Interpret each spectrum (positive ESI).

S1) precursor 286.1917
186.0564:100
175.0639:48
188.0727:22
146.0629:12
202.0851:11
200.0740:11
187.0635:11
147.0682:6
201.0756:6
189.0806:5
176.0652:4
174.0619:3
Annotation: Probably not a sample metabolite as such: calcium adduct ion, CaC17H28N+. Confidence 0.81. Eluted at 5.0 min.

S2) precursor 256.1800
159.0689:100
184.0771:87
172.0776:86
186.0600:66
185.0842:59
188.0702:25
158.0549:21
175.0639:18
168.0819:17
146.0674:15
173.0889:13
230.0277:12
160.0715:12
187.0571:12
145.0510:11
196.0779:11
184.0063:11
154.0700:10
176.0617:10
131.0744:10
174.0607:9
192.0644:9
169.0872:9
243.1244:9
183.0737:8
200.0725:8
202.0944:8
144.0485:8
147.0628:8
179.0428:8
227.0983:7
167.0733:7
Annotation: Probably not a sample metabolite as such: calcium adduct ion, CaC12H28N2O+. A better scan would help confirm this. Confidence 0.64. Eluted at 4.2 min.

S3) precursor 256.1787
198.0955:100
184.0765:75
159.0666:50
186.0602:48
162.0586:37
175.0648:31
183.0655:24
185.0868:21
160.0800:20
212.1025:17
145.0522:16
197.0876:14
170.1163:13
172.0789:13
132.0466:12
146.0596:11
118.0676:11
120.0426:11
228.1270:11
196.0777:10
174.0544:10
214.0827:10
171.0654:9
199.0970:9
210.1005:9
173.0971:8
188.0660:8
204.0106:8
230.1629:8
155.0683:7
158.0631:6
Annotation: Probably not a sample metabolite as such: magnesium adduct ion, MgC13H25N2Na+. Confidence 0.52. Eluted at 3.8 min.

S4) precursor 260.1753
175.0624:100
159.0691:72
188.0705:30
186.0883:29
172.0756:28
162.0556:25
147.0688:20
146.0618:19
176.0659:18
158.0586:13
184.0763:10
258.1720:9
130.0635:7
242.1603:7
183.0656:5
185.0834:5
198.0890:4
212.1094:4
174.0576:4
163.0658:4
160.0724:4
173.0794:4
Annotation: Probably not a sample metabolite as such: calcium adduct ion, CaC15H26N+. Confidence 0.82. Eluted at 3.7 min.

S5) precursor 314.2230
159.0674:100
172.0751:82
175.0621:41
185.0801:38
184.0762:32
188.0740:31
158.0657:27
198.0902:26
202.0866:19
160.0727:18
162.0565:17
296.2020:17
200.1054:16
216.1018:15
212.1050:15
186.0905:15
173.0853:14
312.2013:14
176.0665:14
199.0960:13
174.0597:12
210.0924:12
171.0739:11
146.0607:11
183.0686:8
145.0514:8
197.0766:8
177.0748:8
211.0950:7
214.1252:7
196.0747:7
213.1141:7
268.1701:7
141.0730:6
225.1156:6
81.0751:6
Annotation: Probably not a sample metabolite as such: calcium adduct ion, CaC17H33NNa+. Confidence 0.66. Eluted at 4.7 min.

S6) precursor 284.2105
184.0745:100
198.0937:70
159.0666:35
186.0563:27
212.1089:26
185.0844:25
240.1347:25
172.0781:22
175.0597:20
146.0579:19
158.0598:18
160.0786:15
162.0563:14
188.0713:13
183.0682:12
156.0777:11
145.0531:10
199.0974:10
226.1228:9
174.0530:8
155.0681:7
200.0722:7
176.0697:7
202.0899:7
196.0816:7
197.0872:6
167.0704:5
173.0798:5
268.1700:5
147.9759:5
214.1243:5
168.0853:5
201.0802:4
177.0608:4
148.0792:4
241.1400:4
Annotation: Probably not a sample metabolite as such: calcium adduct ion, CaC14H32N2O+. Confidence 0.91. Eluted at 4.4 min.

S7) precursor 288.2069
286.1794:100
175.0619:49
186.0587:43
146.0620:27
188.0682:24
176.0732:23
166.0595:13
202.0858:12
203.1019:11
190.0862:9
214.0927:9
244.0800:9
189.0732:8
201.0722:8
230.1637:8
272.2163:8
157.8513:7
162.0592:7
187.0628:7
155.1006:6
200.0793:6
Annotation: Probably not a sample metabolite as such: calcium adduct ion, CaC17H30N+. Confidence 0.56. Eluted at 7.3 min.

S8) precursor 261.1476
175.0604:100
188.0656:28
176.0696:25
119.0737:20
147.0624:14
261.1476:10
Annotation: Tentative composition C16H21O3+. Eluted at 8.1 min.

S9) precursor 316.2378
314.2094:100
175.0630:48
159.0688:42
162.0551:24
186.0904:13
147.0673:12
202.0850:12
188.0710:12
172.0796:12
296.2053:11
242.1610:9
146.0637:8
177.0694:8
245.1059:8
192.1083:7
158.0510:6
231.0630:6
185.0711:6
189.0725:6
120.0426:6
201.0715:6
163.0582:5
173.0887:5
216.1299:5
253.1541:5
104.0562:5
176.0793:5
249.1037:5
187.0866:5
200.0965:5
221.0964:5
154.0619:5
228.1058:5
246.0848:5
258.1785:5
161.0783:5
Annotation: Probably not a sample metabolite as such: magnesium adduct ion, MgC16H33N2ONa+. Confidence 0.55. Eluted at 5.1 min.

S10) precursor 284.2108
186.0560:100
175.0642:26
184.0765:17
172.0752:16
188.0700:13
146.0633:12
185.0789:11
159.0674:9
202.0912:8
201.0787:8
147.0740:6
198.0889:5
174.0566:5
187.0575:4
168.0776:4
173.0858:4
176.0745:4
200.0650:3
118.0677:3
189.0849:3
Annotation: Probably not a sample metabolite as such: calcium adduct ion, CaC14H32N2O+. A better scan would help confirm this. Confidence 0.83. Eluted at 4.7 min.

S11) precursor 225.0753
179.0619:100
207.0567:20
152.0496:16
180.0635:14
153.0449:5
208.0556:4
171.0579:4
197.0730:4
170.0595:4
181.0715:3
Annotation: Tentative composition C12H9N4O+. Eluted at 3.4 min.

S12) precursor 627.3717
229.1561:100
383.2305:95
286.1766:34 = C13H24N3O4+
217.1349:33 = C13H17N2O+
384.2229:25
230.1582:21
245.1336:17
438.2266:11
425.7737:10
220.1405:10 = C7H18N5O3+
492.5313:9
136.0612:9
326.2033:9 = C11H28N5O6+
540.1852:9
183.1514:9
214.1296:9 = C8H16N5O2+
314.1936:9
560.2037:9
211.1535:8
337.2081:8
432.1897:8
127.0809:8
405.7087:8
604.2753:8
199.1243:7 = C13H15N2+
483.1692:7
145.0447:7
292.1123:7
365.2201:7
102.0571:7
270.1855:7 = C18H24NO+
343.1685:7
530.3374:7
375.1934:7 = C20H27N2O5+
381.1342:7 = C11H21N6O9+
224.1400:6 = C11H18N3O2+
Annotation: Tentative composition C29H51N6O9+. The call may need more than this one scan. Confidence 0.56. Eluted at 2.9 min.
Possible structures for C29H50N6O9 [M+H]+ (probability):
  CCC(C)C(NC(=O)C1CCCN1C(=O)C(N)C(C)C)C(=O)NC(C(=O)N1CCCC1C(=O)NC(C(=O)O)C(C)O)C(C)O, p=0.16
  none of these, p=0.84

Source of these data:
Sample origin: Pseudomonas aeruginosa
MS platform: microTOF LC
Genotype: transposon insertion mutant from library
Extract: ethyl acetate/methanol
Strain: PA14
Dataset: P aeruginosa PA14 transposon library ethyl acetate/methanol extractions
Tags: proteomics
Accession: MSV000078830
